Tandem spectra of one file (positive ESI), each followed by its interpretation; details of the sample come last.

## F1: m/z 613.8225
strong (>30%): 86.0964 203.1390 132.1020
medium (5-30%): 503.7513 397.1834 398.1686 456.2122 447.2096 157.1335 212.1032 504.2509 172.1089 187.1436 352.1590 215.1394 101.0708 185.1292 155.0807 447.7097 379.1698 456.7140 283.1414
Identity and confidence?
Small ions: 157.1335 C8H17N2O+, 132.1020 C6H14NO2+, 101.0708 C4H9N2O+, 86.0964 C5H12N+. Often a marker: 86.0964 (leucine or isoleucine immonium); isomers are possible. No confident formula. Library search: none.

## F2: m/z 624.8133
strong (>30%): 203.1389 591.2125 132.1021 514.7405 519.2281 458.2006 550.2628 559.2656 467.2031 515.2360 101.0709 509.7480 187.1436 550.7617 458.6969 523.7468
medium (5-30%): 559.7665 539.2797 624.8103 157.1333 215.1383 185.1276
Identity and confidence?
Small ions: 157.1333 C8H17N2O+, 132.1021 C6H14NO2+, 101.0709 C4H9N2O+. No confident formula. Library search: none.

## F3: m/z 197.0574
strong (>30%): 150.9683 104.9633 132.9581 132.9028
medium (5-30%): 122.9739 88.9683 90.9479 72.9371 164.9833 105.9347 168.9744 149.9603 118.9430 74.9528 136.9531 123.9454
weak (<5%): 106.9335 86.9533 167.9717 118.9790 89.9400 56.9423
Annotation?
Reads as inorganic or metal-containing ion. Estimated probability 0.80.

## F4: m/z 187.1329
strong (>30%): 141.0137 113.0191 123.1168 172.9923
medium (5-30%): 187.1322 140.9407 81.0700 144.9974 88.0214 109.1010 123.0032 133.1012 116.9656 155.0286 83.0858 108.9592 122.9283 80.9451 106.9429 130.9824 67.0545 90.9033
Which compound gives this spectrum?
C10H19O3+; most likely C10H18O3 as [M+H]+. No structure assigned. Some main peaks are unassigned, so the spectrum may be mixed.

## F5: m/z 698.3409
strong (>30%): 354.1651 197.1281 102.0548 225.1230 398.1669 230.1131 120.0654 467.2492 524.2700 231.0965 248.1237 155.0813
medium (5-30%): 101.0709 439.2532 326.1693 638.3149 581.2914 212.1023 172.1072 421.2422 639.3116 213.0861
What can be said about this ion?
Small ions: 155.0813 C7H11N2O2+, 120.0654 C4H10NO3+, 102.0548 C4H8NO2+, 101.0709 C4H9N2O+. No confident formula. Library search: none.

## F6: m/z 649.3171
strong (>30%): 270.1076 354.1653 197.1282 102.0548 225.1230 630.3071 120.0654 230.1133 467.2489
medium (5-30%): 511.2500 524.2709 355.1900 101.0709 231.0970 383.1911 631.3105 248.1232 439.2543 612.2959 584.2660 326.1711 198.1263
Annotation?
Small ions: 120.0654 C4H10NO3+, 102.0548 C4H8NO2+, 101.0709 C4H9N2O+. No confident formula. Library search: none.

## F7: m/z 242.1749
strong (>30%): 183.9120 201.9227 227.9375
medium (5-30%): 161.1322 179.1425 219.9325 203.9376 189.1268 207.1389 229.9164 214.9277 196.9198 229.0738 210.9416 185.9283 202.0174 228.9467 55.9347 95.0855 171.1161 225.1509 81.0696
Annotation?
C13H24NO3+; most likely C13H20O3 as [M+NH4]+. No structure assigned. Some main peaks are unassigned, so the spectrum may be mixed.

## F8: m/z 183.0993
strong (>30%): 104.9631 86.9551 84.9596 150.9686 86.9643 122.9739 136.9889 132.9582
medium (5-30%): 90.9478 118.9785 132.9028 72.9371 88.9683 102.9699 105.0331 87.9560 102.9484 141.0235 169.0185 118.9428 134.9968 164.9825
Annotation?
Reads as inorganic or metal-containing ion. Estimated probability 0.80.
